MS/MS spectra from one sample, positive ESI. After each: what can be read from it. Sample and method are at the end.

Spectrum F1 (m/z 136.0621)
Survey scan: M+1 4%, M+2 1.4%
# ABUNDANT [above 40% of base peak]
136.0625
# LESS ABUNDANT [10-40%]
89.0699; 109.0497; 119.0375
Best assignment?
The ion is C5H6N5+. A better scan would help confirm this. tR 1.4 min. CE 15.

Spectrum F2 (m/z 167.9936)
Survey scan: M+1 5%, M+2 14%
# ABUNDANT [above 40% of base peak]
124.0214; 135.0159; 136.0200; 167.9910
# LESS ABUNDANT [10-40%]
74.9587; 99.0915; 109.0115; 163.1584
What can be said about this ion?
Ion formula probably C7H6NS2+. A better scan would help confirm this. tR 6.9 min. CE 15.

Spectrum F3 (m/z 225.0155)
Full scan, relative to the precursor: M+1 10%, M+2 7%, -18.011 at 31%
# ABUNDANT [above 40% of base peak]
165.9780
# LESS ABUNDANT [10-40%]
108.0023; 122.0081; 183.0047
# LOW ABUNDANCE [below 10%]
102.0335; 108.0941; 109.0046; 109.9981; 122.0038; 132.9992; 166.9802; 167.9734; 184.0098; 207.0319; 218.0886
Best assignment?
Precursor loses C2H2O to 183.0047. Candidate ion formulas, none certain: C9H9N2OS2+ (74% of fragment height); C8H5N2O6+ (59% of fragment height). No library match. tR 8.6 min. CE 15.

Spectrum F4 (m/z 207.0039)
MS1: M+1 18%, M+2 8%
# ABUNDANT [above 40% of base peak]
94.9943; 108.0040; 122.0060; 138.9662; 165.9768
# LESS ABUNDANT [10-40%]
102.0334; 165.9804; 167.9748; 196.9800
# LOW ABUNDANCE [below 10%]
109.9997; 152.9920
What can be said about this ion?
Ion formula probably C9H7N2S2+. tR 10.6 min. CE 15.
Fragment ions: 94.9943 C5H3S+; 102.0334 C7H4N+; 122.0060 C6H4NS+ (C3H3NS lost); 165.9768 C7H4NS2+ (C2H3N lost)

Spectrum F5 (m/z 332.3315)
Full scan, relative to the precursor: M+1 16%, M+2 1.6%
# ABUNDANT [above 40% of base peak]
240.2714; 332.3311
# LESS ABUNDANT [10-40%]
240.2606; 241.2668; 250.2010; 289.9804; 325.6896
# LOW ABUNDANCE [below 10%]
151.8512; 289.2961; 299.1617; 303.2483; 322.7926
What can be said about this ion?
Ion formula probably C23H42N+. Much of the strong signal is not assigned to this ion. tR 12.1 min. CE 15.

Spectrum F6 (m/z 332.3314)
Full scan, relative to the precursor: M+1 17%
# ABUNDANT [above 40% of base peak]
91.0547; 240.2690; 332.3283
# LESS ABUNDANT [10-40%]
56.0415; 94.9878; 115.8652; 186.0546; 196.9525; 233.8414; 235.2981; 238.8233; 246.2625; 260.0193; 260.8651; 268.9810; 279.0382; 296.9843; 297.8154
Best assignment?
[M]+ of C23H42N; a weak lead is Benzyl-dimethyl-tetradecylammonium, CCCCCCCCCCCCCC[N+](C)(C)Cc1ccccc1 or something close to it. Much of the strong signal is not assigned to this ion. tR 12.4 min. CE 15.

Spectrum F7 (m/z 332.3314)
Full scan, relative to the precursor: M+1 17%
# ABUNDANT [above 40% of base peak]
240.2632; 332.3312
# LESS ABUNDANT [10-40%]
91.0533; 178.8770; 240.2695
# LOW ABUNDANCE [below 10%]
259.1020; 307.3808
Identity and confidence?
Ion formula probably C23H42N+. tR 12.4 min. CE 15.

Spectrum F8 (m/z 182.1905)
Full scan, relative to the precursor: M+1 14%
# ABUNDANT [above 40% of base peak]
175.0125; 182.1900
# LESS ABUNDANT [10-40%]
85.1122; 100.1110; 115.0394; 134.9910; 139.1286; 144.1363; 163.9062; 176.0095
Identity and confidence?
Ion formula probably C12H24N+. Much of the strong signal is not assigned to this ion. tR 12.4 min. CE 15.

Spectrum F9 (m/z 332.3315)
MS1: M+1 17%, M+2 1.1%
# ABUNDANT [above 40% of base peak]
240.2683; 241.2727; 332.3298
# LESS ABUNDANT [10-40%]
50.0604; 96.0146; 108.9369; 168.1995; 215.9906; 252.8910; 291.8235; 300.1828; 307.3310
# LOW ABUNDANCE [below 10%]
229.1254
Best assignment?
Likely Benzyl-dimethyl-tetradecylammonium, CCCCCCCCCCCCCC[N+](C)(C)Cc1ccccc1 or a close isomer (C23H42N, [M]+). tR 12.5 min. CE 15.
Fragment ions: 240.2683 C16H34N+ (C7H8 lost); 332.3298 precursor
Ranked candidates for C23H42N [M]+: Benzyl-dimethyl-tetradecylammonium, CCCCCCCCCCCCCC[N+](C)(C)Cc1ccccc1: 0.87; not listed: 0.13

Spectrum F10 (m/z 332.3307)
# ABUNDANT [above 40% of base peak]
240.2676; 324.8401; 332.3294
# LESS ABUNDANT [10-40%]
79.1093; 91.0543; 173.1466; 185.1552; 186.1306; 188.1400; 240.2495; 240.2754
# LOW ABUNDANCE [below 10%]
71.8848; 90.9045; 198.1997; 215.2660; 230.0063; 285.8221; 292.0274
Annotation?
[M]+ of C23H42N; a weak lead is Benzyl-dimethyl-tetradecylammonium, CCCCCCCCCCCCCC[N+](C)(C)Cc1ccccc1 or something close to it. tR 12.7 min. CE 15.

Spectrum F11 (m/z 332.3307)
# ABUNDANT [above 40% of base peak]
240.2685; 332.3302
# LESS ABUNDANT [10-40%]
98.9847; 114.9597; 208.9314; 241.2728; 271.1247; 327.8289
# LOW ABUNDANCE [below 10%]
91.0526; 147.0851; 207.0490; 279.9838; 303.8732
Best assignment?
Benzyl-dimethyl-tetradecylammonium, CCCCCCCCCCCCCC[N+](C)(C)Cc1ccccc1 or a close isomer (C23H42N, [M]+). tR 12.7 min. CE 15.

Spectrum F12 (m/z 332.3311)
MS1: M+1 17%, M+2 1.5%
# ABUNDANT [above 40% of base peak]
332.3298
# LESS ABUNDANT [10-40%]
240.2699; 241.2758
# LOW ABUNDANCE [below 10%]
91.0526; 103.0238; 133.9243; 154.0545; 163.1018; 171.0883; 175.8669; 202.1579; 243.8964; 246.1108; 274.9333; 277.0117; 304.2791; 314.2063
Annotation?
Benzyl-dimethyl-tetradecylammonium, CCCCCCCCCCCCCC[N+](C)(C)Cc1ccccc1 or a close isomer (C23H42N, [M]+). tR 12.9 min. CE 15.

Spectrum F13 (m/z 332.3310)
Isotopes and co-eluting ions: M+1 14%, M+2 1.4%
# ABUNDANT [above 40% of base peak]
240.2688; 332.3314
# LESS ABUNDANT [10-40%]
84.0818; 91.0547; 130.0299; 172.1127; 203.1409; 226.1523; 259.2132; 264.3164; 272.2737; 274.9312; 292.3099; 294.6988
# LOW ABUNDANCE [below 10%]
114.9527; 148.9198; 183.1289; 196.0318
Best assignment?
[M]+ of C23H42N; a weak lead is Benzyl-dimethyl-tetradecylammonium, CCCCCCCCCCCCCC[N+](C)(C)Cc1ccccc1 or something close to it. tR 13.1 min. CE 15.

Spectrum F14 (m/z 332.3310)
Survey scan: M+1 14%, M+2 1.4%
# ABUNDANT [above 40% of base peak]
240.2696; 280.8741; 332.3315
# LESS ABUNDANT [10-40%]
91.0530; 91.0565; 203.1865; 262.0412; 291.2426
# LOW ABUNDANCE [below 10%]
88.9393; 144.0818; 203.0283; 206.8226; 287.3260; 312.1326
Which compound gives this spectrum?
The ion is C23H42N+. tR 13.1 min. CE 15.

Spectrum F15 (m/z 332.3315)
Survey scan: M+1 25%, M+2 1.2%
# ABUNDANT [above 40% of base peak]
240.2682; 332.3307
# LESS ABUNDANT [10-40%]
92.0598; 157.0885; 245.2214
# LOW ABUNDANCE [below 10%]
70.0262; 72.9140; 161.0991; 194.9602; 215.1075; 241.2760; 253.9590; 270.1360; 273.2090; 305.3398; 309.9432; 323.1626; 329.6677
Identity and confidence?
[M]+ of C23H42N; a weak lead is Benzyl-dimethyl-tetradecylammonium, CCCCCCCCCCCCCC[N+](C)(C)Cc1ccccc1 or something close to it. tR 13.2 min. CE 15.

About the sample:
Instrument: Waters SYNAPT G2-S
